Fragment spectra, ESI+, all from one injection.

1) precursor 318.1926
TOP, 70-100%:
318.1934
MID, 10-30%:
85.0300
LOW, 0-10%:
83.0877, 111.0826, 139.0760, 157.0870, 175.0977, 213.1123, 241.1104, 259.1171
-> The ion is C15H28NO6+. This scan alone may not settle the call. Elutes at 2.1 min.
Peak formulas, by exact mass: 318.1934: C15H28NO6+ (precursor); 259.1171: C12H19O6+ (C3H9N lost); 213.1123: C11H17O4+ (C4H11NO2 lost); 175.0977: C8H15O4+ (C7H13NO2 lost); 157.0870: C8H13O3+ (C7H15NO3 lost); 139.0760: C8H11O2+ (C7H17NO4 lost)

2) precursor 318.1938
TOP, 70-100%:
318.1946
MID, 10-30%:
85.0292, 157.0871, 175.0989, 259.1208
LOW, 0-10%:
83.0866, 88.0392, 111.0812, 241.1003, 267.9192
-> Mass differences fit C3H9N to 259.1208. Low-mass fragments fit 111.0812 C7H11O+, 88.0392 C3H6NO2+, 85.0292 C4H5O2+, 83.0866 C6H11+. Elutes at 2.1 min.

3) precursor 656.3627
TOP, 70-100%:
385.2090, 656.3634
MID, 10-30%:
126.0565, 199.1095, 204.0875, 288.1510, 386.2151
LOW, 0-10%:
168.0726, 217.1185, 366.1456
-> C29H50N7O10+; most likely C29H49N7O10 as [M+H]+. No structure assigned. Likely class: Polypeptides. This scan alone may not settle the call. Elutes at 2.1 min.
Structure candidates for C29H49N7O10 [M+H]+, most likely first: CC(N)C(=O)NC(C(=O)NC(C(=O)N1CCCC1C(=O)N1CCCC1C(=O)NC(C(=O)NC(C)C(=O)O)C(C)O)C(C)O)C(C)C (in silico), p=0.12; something else, p=0.88

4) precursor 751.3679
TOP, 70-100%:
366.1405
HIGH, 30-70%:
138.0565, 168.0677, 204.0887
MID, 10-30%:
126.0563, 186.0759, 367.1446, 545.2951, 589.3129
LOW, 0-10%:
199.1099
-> Mass differences fit C6H10O5 to 589.3129. Low-mass fragments fit 126.0563 C6H8NO2+. Elutes at 2.6 min.

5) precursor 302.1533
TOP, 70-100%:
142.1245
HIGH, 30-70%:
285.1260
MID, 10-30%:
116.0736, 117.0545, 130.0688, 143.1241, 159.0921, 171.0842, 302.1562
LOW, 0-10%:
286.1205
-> Mass differences fit NH3 to 285.1260. Low-mass fragments fit 117.0545 C5H9O3+. Elutes at 2.3 min.

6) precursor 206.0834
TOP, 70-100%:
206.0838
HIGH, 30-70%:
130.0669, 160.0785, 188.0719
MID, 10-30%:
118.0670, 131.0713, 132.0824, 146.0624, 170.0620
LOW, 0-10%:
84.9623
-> Mass differences fit H2O to 188.0719, CH2O2 to 160.0785, C2H4O2 to 146.0624, C2H2O3 to 132.0824. Elutes at 2.6 min.

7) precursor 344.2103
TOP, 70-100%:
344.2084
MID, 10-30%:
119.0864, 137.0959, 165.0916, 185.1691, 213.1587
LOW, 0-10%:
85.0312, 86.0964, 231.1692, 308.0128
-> Low-mass fragments fit 119.0864 C9H11+, 86.0964 C5H12N+. Commonly read as 86.0964 (leucine or isoleucine immonium), though other structures fit. Elutes at 2.8 min.

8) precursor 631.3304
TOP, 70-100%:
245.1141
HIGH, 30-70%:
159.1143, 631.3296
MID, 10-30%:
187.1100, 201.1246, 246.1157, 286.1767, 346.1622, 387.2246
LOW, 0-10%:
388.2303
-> C27H47N6O11+; most likely C27H46N6O11 as [M+H]+. No structure assigned. Elutes at 1.9 min.
Peak formulas, by exact mass: 631.3296: C27H47N6O11+ (precursor); 346.1622: C14H24N3O7+; 286.1767: C13H24N3O4+; 201.1246: C9H17N2O3+

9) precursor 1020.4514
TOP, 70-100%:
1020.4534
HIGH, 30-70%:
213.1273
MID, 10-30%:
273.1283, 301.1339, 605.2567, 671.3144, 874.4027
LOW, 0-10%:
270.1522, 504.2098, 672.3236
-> Unassigned. Elutes at 2.4 min.

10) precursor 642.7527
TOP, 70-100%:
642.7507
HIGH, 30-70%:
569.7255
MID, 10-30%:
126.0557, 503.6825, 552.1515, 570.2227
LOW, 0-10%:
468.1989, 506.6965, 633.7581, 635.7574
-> Low-mass fragments fit 126.0557 C6H8NO2+. Elutes at 2.6 min.

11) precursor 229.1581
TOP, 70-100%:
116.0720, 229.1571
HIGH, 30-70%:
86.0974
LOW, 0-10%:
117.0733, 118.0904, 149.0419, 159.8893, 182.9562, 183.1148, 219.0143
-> Unknown. Elutes at 1.0 min.

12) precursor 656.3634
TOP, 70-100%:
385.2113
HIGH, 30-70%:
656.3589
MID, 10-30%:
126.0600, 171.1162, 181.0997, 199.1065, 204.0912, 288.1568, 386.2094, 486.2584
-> C29H50N7O10+; most likely C29H49N7O10 as [M+H]+. No structure assigned. Likely class: Polypeptides. This scan alone may not settle the call. Elutes at 2.1 min.
Peak formulas, by exact mass: 656.3589: C29H50N7O10+ (precursor); 171.1162: C13H15+
Structure candidates for C29H49N7O10 [M+H]+, most likely first: CC(N)C(=O)NC(C(=O)NC(C(=O)N1CCCC1C(=O)N1CCCC1C(=O)NC(C(=O)NC(C)C(=O)O)C(C)O)C(C)O)C(C)C (in silico), p=0.12; something else, p=0.88

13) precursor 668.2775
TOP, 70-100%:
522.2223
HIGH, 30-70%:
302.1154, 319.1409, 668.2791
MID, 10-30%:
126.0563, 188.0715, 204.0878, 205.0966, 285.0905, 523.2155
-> Mass differences fit C6H10O4 to 522.2223. Low-mass fragments fit 126.0563 C6H8NO2+. Elutes at 1.9 min.

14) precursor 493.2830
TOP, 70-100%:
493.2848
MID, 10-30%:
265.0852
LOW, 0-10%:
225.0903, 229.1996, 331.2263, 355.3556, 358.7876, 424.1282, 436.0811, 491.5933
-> Ion formula probably C28H37N4O4+. This scan alone may not settle the call. Elutes at 2.5 min.

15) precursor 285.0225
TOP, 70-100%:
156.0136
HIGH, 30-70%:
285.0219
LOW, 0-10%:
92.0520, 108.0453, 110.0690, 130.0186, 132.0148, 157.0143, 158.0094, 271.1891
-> The ion is C10H10ClN4O2S+. This scan alone may not settle the call. Some main peaks are unassigned, so the spectrum may be mixed. Elutes at 2.5 min.

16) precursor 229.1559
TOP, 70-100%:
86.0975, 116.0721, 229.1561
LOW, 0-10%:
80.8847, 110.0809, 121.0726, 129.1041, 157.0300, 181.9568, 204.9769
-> The ion is C11H21N2O3+. This scan alone may not settle the call. Elutes at 0.9 min.

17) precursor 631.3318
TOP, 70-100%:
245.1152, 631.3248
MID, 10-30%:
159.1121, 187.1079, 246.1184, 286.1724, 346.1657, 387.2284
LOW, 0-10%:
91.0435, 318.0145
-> C27H47N6O11+; most likely C27H46N6O11 as [M+H]+. No structure assigned. This scan alone may not settle the call. Elutes at 1.9 min.
Peak formulas, by exact mass: 631.3248: C27H47N6O11+ (precursor); 387.2284: C22H31N2O4+; 286.1724: C8H24N5O6+; 187.1079: C8H15N2O3+; 159.1121: C7H15N2O2+

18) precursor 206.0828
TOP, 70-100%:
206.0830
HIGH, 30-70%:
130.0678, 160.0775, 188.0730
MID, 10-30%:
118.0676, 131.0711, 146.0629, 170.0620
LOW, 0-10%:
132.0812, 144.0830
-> Likely Indolelactic acid, O=C(O)C(O)Cc1c[nH]c2ccccc12 (C11H11NO3, [M+H]+). Elutes at 2.6 min.

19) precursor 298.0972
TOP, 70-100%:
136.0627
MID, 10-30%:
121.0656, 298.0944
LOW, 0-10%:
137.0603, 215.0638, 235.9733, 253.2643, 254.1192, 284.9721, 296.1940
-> Tentatively 5'-methylthioadenosine, CSCC1OC(n2cnc3c(N)ncnc32)C(O)C1O (C11H15N5O3S, [M+H]+). This scan alone may not settle the call. Elutes at 1.1 min.
Peak formulas, by exact mass: 298.0944: C11H16N5O3S+ (precursor); 137.0603: C8H9O2+ (C3H7N5OS lost); 136.0627: C5H6N5+ (C6H10O3S lost); 121.0656: C8H9O+ (C3H7N5O2S lost)
Structure candidates for C11H15N5O3S [M+H]+, most likely first: 5'-methylthioadenosine, CSCC1OC(n2cnc3c(N)ncnc32)C(O)C1O, p=0.52; CSC1C(O)C(CO)OC1n1cnc2c(N)ncnc21, p=0.12; CC1(n2cnc3c(N)ncnc32)OC(CO)C(O)C1S, p=0.05; something else, p=0.31

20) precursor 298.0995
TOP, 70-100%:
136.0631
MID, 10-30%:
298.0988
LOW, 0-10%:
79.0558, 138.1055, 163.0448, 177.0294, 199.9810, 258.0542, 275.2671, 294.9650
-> Tentatively 5'-methylthioadenosine, CSCC1OC(n2cnc3c(N)ncnc32)C(O)C1O (C11H15N5O3S, [M+H]+). This scan alone may not settle the call. Elutes at 1.0 min.
Peak formulas, by exact mass: 298.0988: C11H16N5O3S+ (precursor); 177.0294: C8H5N2O3+ (C3H11N3S lost)
Structure candidates for C11H15N5O3S [M+H]+, most likely first: 5'-methylthioadenosine, CSCC1OC(n2cnc3c(N)ncnc32)C(O)C1O, p=0.52; CSC1C(O)C(CO)OC1n1cnc2c(N)ncnc21, p=0.07; something else, p=0.41

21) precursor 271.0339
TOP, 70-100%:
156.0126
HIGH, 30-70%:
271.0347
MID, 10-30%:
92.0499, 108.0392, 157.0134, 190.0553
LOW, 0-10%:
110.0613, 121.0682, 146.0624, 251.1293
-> Tentatively sulfamethizole, Cc1nnc(NS(=O)(=O)c2ccc(N)cc2)s1 (C9H10N4O2S2, [M+H]+). Elutes at 2.2 min.
Peak formulas, by exact mass: 271.0347: C9H11N4O2S2+ (precursor); 156.0126: C6H6NO2S+ (C3H5N3S lost); 110.0613: C6H8NO+ (C3H3N3OS2 lost); 92.0499: C6H6N+ (C3H5N3O2S2 lost)
Structure candidates for C9H10N4O2S2 [M+H]+, most likely first: sulfamethizole, Cc1nnc(NS(=O)(=O)c2ccc(N)cc2)s1, p=0.56; something else, p=0.44

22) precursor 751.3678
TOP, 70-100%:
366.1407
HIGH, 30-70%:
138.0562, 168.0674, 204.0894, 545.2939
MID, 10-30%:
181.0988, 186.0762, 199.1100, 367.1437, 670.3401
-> Low-mass fragments fit 138.0562 C7H8NO2+. Elutes at 2.7 min.

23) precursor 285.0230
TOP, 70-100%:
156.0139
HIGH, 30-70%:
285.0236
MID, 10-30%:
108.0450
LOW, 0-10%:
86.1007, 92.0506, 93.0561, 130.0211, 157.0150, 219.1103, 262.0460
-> The ion is C10H10ClN4O2S+. This scan alone may not settle the call. Some main peaks are unassigned, so the spectrum may be mixed. Elutes at 2.5 min.

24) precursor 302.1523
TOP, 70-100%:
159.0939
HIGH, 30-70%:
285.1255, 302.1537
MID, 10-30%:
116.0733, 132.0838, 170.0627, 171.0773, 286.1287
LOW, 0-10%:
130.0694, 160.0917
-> The ion is C16H20N3O3+. This scan alone may not settle the call. Some main peaks are unassigned, so the spectrum may be mixed. Elutes at 2.4 min.

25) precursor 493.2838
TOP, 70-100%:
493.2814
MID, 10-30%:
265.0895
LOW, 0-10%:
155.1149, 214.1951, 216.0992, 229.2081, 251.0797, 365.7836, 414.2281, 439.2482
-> Ion formula probably C28H37N4O4+. This scan alone may not settle the call. Elutes at 2.5 min.

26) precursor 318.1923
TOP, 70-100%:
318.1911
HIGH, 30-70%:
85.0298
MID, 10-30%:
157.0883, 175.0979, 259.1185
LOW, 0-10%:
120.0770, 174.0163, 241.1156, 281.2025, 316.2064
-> Ion formula probably C15H28NO6+. Elutes at 2.1 min.

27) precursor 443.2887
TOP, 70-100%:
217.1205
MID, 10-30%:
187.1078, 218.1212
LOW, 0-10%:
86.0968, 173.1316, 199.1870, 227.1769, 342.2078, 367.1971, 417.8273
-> Ion formula probably C21H39N4O6+. This scan alone may not settle the call. Elutes at 2.1 min.
Peak formulas, by exact mass: 227.1769: C12H23N2O2+; 187.1078: C8H15N2O3+; 173.1316: C13H17+; 86.0968: C5H12N+

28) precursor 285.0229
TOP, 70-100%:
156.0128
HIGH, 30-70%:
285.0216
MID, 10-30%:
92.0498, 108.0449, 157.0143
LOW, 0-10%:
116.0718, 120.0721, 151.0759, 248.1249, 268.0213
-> The ion is C10H10ClN4O2S+. This scan alone may not settle the call. Elutes at 2.5 min.

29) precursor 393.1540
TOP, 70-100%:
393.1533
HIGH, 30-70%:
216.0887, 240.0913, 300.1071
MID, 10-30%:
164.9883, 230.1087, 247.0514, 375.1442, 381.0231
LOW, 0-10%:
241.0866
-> Ion formula probably C16H21N6O6+. This scan alone may not settle the call. Elutes at 2.3 min.
Peak formulas, by exact mass: 393.1533: C16H21N6O6+ (precursor); 375.1442: C16H19N6O5+ (H2O lost); 216.0887: C10H10N5O+ (C6H11NO5 lost)
Structure candidates for C16H20N6O6 [M+H]+, most likely first: COC(=O)NC(C(=O)OC)C(O)Cc1c(C)nc2n(C)c3nc[nH]c3c(=O)n12, p=0.31; something else, p=0.69

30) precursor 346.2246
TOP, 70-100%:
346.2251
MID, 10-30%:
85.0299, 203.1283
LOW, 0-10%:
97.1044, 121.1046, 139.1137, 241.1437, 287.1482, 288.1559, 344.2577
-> Ion formula probably C17H32NO6+. Elutes at 2.9 min.

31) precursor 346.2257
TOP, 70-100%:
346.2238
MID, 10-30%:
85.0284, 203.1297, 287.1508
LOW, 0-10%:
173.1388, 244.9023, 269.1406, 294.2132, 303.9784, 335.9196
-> Ion formula probably C17H32NO6+. This scan alone may not settle the call. Elutes at 3.0 min.

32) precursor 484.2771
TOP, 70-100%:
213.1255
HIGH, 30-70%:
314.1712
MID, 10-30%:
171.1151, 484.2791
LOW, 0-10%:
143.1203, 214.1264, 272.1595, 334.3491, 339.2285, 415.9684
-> Ion formula probably C22H38N5O7+. Elutes at 1.8 min.
Peak formulas, by exact mass: 484.2791: C22H38N5O7+ (precursor); 339.2285: C18H31N2O4+ (C4H7N3O3 lost); 314.1712: C14H24N3O5+ (C8H14N2O2 lost); 272.1595: C12H22N3O4+

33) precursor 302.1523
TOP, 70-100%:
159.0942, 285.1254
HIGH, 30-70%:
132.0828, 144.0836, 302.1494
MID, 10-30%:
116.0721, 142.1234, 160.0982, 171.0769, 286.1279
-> Tentatively trp-pro, NC(Cc1c[nH]c2ccccc12)C(=O)N1CCCC1C(=O)O or a related isomer (C16H19N3O3, [M+H]+). Some main peaks are unassigned, so the spectrum may be mixed. Elutes at 2.3 min.

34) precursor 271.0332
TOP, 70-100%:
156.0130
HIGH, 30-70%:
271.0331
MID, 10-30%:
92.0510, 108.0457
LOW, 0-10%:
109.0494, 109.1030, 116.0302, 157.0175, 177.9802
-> sulfamethizole, Cc1nnc(NS(=O)(=O)c2ccc(N)cc2)s1; C9H10N4O2S2, [M+H]+. No standard was run. Elutes at 2.2 min.

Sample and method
Source: Homo sapiens
MS platform: impact
Study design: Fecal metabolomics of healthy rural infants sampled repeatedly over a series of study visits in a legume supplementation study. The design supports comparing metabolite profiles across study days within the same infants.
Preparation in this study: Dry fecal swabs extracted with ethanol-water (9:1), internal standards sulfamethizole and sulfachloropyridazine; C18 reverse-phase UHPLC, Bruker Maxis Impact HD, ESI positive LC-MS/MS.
Clinical group: healthy
Extract: ethanol-water (9:1)
Method: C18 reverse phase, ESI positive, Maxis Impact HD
Time: day 2
Material: feces
Dataset: Malawi Legume Study
Tags: Stool, metabolomics
Accession: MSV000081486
